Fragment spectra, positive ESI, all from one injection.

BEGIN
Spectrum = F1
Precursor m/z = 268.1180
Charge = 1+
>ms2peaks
m=268.118;h=26 = C13H18NO5+ precursor
m=252.160;h=100
m=251.142;h=19
m=250.141;h=9
m=250.108;h=22 = C13H16NO4+ (H2O lost)
m=225.077;h=25 = C11H13O5+ (C2H5N lost)
m=223.180;h=16
m=223.144;h=8
m=222.113;h=31 = C12H16NO3+ (CH2O2 lost)
m=209.130;h=14
m=209.081;h=8 = C11H13O4+ (C2H5NO lost)
m=206.155;h=10
m=191.119;h=19
m=181.098;h=16
m=180.103;h=13 = C10H14NO2+ (C3H4O3 lost)
m=179.071;h=19 = C10H11O3+ (C3H7NO2 lost)
m=155.091;h=14
m=155.032;h=10
m=154.087;h=19 = C8H12NO2+ (C5H6O3 lost)
m=140.035;h=11 = C6H6NO3+ (C7H12O2 lost)
m=138.055;h=10 = C7H8NO2+ (C6H10O3 lost)
m=136.076;h=8 = C8H10NO+ (C5H8O4 lost)
m=128.071;h=11 = C6H10NO2+ (C7H8O3 lost)
m=112.076;h=8 = C6H10NO+ (C7H8O4 lost)
m=110.061;h=24 = C6H8NO+ (C7H10O4 lost)
m=86.097;h=21 = C5H12N+ (C8H6O5 lost)
m=72.082;h=19 = C4H10N+ (C9H8O5 lost)
m=70.066;h=12 = C4H8N+ (C9H10O5 lost)
END
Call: Ion C13H18NO5+, likely [M+H]+ of C13H17NO5; structure open. Retention 8.3 min.

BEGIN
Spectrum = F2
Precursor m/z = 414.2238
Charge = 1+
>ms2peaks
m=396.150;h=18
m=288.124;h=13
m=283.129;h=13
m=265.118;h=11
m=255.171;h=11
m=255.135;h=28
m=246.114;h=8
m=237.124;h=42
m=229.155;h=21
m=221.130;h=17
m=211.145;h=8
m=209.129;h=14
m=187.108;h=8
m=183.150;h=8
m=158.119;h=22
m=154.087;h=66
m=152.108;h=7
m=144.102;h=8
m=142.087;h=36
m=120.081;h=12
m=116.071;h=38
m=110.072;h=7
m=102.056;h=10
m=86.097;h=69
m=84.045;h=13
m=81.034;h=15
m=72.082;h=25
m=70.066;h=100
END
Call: Ranked ion formulas (unconfirmed): C19H32N3O7+, score 0.42. By mass alone: 158.119 C8H16NO2+, 154.087 C8H12NO2+, 152.108 C9H14NO+, 142.087 C7H12NO2+, 120.081 C8H10N+, 116.071 C5H10NO2+, 110.072 C5H8N3+, 102.056 C4H8NO2+, 86.097 C5H12N+, 84.045 C4H6NO+, 81.034 C5H5O+, 72.082 C4H10N+, 70.066 C4H8N+. Retention 8.3 min.

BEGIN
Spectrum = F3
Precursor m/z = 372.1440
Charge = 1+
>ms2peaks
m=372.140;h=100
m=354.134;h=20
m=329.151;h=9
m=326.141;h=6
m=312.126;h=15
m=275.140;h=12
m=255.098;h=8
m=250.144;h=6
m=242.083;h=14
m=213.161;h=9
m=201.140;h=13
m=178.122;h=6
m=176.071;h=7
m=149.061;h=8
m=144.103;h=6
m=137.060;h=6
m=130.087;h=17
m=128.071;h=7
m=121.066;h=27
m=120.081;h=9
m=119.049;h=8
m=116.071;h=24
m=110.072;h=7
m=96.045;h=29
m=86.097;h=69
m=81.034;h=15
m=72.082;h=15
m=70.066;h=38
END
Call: Mass differences fit H2O to 354.134. By mass alone: 144.103 C7H14NO2+, 130.087 C6H12NO2+, 128.071 C6H10NO2+, 121.066 C8H9O+, 120.081 C8H10N+, 116.071 C5H10NO2+, 110.072 C5H8N3+, 96.045 C5H6NO+, 86.097 C5H12N+, 81.034 C5H5O+, 70.066 C4H8N+. Retention 8.3 min.

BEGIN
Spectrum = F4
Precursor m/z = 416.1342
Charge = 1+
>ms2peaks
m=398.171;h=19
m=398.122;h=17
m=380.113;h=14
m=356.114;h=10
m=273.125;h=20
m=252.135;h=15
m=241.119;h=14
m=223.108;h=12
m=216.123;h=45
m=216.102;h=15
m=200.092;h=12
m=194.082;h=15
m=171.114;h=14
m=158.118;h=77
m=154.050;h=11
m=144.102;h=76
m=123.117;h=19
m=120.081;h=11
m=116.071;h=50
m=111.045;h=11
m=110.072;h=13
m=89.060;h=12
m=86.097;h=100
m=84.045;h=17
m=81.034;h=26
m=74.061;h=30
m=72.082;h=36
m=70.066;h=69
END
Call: Mass differences fit C2H4O2 to 356.114. By mass alone: 171.114 C8H15N2O2+, 158.118 C8H16NO2+, 144.102 C7H14NO2+, 123.117 C9H15+, 120.081 C8H10N+, 116.071 C5H10NO2+, 111.045 C6H7O2+, 110.072 C5H8N3+, 89.060 C4H9O2+, 86.097 C5H12N+, 84.045 C4H6NO+, 81.034 C5H5O+, 74.061 C3H8NO+, 72.082 C4H10N+, 70.066 C4H8N+. Retention 8.3 min.

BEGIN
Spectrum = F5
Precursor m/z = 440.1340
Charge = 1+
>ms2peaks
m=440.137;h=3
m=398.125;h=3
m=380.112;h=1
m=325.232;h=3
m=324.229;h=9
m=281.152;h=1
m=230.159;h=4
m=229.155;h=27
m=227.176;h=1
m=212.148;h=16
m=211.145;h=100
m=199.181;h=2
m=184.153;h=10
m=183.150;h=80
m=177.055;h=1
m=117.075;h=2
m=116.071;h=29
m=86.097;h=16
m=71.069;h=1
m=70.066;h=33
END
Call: Ranked ion formulas (unconfirmed): C15H26N3O10S+, score 0.10. By mass alone: 116.071 C5H10NO2+, 86.097 C5H12N+, 70.066 C4H8N+. Retention 8.3 min.

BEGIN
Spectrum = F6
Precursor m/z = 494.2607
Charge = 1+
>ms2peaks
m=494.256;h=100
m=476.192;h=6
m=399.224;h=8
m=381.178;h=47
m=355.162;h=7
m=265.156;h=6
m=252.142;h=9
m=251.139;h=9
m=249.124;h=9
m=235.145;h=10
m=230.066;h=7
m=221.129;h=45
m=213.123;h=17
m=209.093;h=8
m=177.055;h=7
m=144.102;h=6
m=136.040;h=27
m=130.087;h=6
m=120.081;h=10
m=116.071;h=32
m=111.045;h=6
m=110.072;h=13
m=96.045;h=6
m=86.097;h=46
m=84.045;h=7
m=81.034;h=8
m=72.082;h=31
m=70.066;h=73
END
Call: Ranked ion formulas (unconfirmed): C23H36N5O7+, score 0.13. By mass alone: 144.102 C7H14NO2+, 130.087 C6H12NO2+, 120.081 C8H10N+, 116.071 C5H10NO2+, 111.045 C6H7O2+, 110.072 C5H8N3+, 96.045 C5H6NO+, 86.097 C5H12N+, 84.045 C4H6NO+, 81.034 C5H5O+, 70.066 C4H8N+. Retention 8.3 min.

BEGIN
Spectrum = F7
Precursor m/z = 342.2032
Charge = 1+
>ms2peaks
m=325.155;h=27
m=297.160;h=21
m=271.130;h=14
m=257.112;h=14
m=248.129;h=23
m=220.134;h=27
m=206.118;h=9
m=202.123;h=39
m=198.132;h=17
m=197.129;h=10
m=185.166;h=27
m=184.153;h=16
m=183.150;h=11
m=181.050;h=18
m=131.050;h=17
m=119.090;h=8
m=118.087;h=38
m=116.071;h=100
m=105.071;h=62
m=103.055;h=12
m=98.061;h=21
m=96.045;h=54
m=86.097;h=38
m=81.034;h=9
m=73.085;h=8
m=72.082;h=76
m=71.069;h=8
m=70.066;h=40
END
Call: By mass alone: 118.087 C5H12NO2+, 116.071 C5H10NO2+, 105.071 C8H9+, 103.055 C8H7+, 98.061 C5H8NO+, 96.045 C5H6NO+, 86.097 C5H12N+, 81.034 C5H5O+, 72.082 C4H10N+, 70.066 C4H8N+. Retention 8.3 min.

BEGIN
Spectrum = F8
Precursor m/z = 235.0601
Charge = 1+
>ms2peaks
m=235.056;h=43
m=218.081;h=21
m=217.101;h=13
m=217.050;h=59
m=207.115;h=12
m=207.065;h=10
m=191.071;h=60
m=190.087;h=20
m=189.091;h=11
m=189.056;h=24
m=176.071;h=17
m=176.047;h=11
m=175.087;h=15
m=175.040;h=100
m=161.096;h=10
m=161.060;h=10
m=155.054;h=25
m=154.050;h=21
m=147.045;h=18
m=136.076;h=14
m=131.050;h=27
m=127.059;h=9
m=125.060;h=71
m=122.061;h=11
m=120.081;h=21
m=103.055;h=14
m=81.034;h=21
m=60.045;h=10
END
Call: Ranked ion formulas (unconfirmed): C12H11O5+, score 0.97. The first would be C12H10O5 as [M+H]+. Under C12H11O5+: peaks explained: 217.050 C12H9O4+, 191.071 C11H11O3+, 189.056 C11H9O3+, 175.040 C10H7O3+, 161.060 C10H9O2+, 147.045 C9H7O2+, 131.050 C9H7O+, 103.055 C8H7+, 81.034 C5H5O+. Mass differences fit H2O to 217.050, CO2 to 191.071, CH2O2 to 189.056, C2H4O2 to 175.040. Retention 8.3 min.

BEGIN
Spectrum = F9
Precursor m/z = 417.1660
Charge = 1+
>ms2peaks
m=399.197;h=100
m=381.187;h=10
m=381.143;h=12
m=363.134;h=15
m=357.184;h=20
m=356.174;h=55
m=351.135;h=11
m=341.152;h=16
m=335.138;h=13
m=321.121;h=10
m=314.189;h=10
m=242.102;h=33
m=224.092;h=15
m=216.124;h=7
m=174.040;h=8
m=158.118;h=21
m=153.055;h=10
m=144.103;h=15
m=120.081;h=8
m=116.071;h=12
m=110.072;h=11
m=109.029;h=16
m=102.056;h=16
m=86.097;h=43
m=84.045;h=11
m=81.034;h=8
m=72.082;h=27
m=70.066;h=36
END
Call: By mass alone: 158.118 C8H16NO2+, 153.055 C8H9O3+, 144.103 C7H14NO2+, 120.081 C8H10N+, 116.071 C5H10NO2+, 110.072 C5H8N3+, 109.029 C6H5O2+, 102.056 C4H8NO2+, 86.097 C5H12N+, 84.045 C4H6NO+, 81.034 C5H5O+, 72.082 C4H10N+. Retention 8.3 min.

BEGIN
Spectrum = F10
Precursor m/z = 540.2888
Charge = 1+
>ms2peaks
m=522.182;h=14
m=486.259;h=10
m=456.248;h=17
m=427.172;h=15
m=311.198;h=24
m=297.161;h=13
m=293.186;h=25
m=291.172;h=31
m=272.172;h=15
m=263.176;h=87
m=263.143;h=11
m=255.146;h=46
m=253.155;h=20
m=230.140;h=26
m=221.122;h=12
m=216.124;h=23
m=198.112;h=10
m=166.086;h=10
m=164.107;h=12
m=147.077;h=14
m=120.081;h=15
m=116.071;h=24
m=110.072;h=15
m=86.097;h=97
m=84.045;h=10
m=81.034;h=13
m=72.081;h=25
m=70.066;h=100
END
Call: By mass alone: 147.077 C5H11N2O3+, 120.081 C8H10N+, 116.071 C5H10NO2+, 86.097 C5H12N+, 84.045 C4H6NO+, 81.034 C5H5O+, 72.081 C4H10N+, 70.066 C4H8N+. Retention 8.3 min.

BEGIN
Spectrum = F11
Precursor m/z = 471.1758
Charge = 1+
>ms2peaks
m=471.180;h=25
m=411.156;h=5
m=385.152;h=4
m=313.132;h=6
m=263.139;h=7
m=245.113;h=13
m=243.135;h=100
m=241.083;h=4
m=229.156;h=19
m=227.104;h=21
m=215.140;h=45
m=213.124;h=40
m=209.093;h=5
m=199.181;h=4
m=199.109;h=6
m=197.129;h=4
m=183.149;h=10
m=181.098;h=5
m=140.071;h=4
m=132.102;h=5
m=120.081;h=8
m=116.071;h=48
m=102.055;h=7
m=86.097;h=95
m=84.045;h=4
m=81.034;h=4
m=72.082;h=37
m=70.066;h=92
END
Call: Ranked ion formulas (unconfirmed): C24H27N2O8+, score 0.73. Under C24H27N2O8+: assigned ions: 411.156 C22H23N2O6+, 263.139 C14H19N2O3+, 243.135 C11H19N2O4+, 241.083 C10H13N2O5+, 227.104 C10H15N2O4+, 215.140 C10H19N2O3+, 213.124 C10H17N2O3+, 209.093 C10H13N2O3+, 199.109 C9H15N2O3+, 197.129 C10H17N2O2+, 183.149 C10H19N2O+, 181.098 C9H13N2O2+, 132.102 C6H14NO2+, 120.081 C8H10N+, 116.071 C5H10NO2+, 102.055 C4H8NO2+, 86.097 C5H12N+, 72.082 C4H10N+, 70.066 C4H8N+. Retention 8.3 min.

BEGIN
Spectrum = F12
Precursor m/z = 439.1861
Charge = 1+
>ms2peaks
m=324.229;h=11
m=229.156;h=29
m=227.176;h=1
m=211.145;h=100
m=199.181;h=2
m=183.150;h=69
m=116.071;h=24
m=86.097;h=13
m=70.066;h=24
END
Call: Ranked ion formulas (unconfirmed): C24H27N2O6+, score 0.88. The first would be C24H26N2O6 as [M+H]+. Under C24H27N2O6+: peaks explained: 211.145 C11H19N2O2+, 183.150 C10H19N2O+, 116.071 C5H10NO2+, 86.097 C5H12N+, 70.066 C4H8N+. Retention 8.3 min.

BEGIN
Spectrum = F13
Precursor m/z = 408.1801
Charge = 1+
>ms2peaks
m=408.179;h=25 = C24H26NO5+ precursor
m=362.162;h=2
m=337.173;h=3
m=324.200;h=2
m=265.183;h=3
m=265.154;h=1
m=264.178;h=2
m=263.176;h=2
m=249.160;h=6
m=249.126;h=1
m=215.140;h=3
m=194.090;h=2
m=193.087;h=100 = C11H13O3+
m=175.076;h=4
m=166.087;h=2
m=165.055;h=9 = C9H9O3+
m=158.119;h=2
m=154.087;h=2
m=147.081;h=2
m=136.076;h=8 = C8H10NO+
m=120.081;h=3
m=116.071;h=3
m=110.072;h=2
m=102.056;h=2
m=86.097;h=15 = C5H12N+
m=81.034;h=3
m=72.082;h=2
m=70.066;h=7 = C4H8N+
END
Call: Ion formula probably C24H26NO5+. Retention 8.3 min.

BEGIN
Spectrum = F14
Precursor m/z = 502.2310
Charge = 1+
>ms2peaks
m=484.161;h=6
m=343.221;h=5
m=325.211;h=12 = C15H27N5O3+•
m=307.202;h=13
m=305.186;h=8
m=288.209;h=5 = C17H26N3O+
m=277.192;h=45 = C16H25N2O2+
m=263.139;h=74 = C14H19N2O3+
m=241.083;h=5 = C10H13N2O5+
m=240.098;h=27 = C10H14N3O4+
m=230.140;h=34 = C11H20NO4+
m=212.129;h=16 = C11H18NO3+
m=212.103;h=7 = C9H14N3O3+
m=199.180;h=7
m=195.076;h=6 = C9H11N2O3+
m=194.118;h=9 = C11H16NO2+
m=164.107;h=10 = C10H14NO+
m=144.102;h=4 = C7H14NO2+
m=137.060;h=5 = C8H9O2+
m=129.066;h=8 = C5H9N2O2+
m=120.081;h=94 = C8H10N+
m=116.071;h=100 = C5H10NO2+
m=110.072;h=7 = C5H8N3+
m=86.097;h=31 = C5H12N+
m=84.045;h=13 = C4H6NO+
m=81.034;h=5 = C5H5O+
m=72.081;h=7 = C4H10N+
m=70.066;h=90 = C4H8N+
END
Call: Ion C24H32N5O7+, likely [M+H]+ of C24H31N5O7; structure open. Retention 8.3 min.

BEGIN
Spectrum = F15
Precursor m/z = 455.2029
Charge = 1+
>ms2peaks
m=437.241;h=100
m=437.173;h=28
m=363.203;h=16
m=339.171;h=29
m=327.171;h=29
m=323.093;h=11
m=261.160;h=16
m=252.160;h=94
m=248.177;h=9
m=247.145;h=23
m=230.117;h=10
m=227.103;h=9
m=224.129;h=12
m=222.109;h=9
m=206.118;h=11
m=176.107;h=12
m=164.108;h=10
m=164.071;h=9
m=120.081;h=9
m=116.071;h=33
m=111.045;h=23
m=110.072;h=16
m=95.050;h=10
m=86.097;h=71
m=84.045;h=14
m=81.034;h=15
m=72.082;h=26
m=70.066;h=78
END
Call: By mass alone: 164.108 C10H14NO+, 120.081 C8H10N+, 116.071 C5H10NO2+, 111.045 C6H7O2+, 110.072 C5H8N3+, 95.050 C6H7O+, 86.097 C5H12N+, 84.045 C4H6NO+, 81.034 C5H5O+, 72.082 C4H10N+, 70.066 C4H8N+. Retention 8.3 min.

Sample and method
Source given for the study: cereal vinegar sediment (food)
MS platform: Q Exactive HF-X
Preparation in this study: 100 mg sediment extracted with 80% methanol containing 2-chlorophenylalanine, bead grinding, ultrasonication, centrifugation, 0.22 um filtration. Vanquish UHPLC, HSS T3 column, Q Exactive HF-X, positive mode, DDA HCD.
Extract: 80% methanol
Material: cereal vinegar sediment
Method: positive mode, HSS T3, Q Exactive HF-X
Data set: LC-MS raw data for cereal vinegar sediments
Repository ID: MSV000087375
